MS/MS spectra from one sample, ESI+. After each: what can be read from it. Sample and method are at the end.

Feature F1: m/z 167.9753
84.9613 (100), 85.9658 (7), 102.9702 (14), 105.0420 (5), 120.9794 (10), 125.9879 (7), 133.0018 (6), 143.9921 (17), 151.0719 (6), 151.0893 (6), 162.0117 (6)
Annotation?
Likely inorganic or metal-containing ion. This scan alone may not settle the call. RT 64 s.

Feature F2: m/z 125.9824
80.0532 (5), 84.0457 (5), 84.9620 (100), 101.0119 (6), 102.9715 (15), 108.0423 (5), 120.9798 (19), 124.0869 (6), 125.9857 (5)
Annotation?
Likely inorganic or metal-containing ion. RT 192 s.

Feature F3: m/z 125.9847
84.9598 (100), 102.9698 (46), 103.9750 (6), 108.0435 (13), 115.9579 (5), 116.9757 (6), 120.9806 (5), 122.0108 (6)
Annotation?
Likely calcium adduct ion: CaC3H4NO2+. RT 239 s.

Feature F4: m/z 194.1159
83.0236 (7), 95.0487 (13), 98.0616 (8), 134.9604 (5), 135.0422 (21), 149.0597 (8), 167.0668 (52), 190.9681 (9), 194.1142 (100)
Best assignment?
Neutral losses: C3H9N to 135.0422. RT 302 s.

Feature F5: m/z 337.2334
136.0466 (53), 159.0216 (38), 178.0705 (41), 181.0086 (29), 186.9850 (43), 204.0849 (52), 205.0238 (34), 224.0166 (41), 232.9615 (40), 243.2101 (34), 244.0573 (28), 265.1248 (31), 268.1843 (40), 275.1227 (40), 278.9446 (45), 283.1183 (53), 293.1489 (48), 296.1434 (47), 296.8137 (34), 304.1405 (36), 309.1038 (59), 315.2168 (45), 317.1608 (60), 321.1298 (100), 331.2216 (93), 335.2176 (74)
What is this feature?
Ion formula probably C18H34NaO4+. Another ion of the same compound would help confirm this. RT 322 s.

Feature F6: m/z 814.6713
86.0952 (4), 87.0978 (3), 99.0799 (3), 168.0415 (2), 184.0719 (100, C5H15NO4P+), 185.0723 (13), 186.0816 (3), 187.0795 (3), 187.1536 (3), 261.0143 (2), 264.2749 (3), 292.0980 (4), 320.8226 (2), 400.8823 (2), 443.1726 (2), 464.2412 (2), 484.2471 (3), 552.5377 (11, C35H70NO3+), 553.5438 (7), 556.5367 (3), 564.7607 (2), 612.7073 (3), 678.5231 (2), 706.2051 (2), 744.3106 (2), 759.4703 (3), 773.1929 (3), 811.6777 (2), 812.5732 (3), 814.6824 (13)
Annotation?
Ion formula probably C47H93NO7P+. Class: Glycerophospholipids. RT 406 s.

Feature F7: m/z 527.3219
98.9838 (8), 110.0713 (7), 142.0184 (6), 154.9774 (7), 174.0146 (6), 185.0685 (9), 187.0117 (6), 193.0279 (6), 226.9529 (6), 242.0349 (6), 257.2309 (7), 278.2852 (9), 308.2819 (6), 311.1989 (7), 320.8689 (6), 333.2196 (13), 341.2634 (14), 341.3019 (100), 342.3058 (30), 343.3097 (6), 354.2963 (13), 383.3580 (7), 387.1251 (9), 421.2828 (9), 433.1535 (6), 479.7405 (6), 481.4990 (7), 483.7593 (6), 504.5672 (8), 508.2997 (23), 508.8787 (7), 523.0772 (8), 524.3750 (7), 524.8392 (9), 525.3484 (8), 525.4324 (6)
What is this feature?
Ion formula probably C24H49NO9P+. The selected precursor is its M+1 isotope peak. RT 410 s.

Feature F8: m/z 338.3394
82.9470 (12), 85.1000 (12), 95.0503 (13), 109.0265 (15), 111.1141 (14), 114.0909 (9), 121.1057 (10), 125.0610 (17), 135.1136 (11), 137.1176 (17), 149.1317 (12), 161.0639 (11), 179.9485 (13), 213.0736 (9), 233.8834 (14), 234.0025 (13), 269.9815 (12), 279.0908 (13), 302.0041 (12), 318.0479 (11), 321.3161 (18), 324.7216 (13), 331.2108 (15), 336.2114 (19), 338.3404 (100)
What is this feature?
Ion formula probably C22H44NO+. This scan alone may not settle the call. RT 420 s.

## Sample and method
Mass spectrometer: impact
Study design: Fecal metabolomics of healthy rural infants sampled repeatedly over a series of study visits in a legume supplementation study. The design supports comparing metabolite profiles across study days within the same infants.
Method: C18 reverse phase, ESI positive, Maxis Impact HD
Run type: blank
Project: Malawi Legume Study
Keywords: Stool, metabolomics
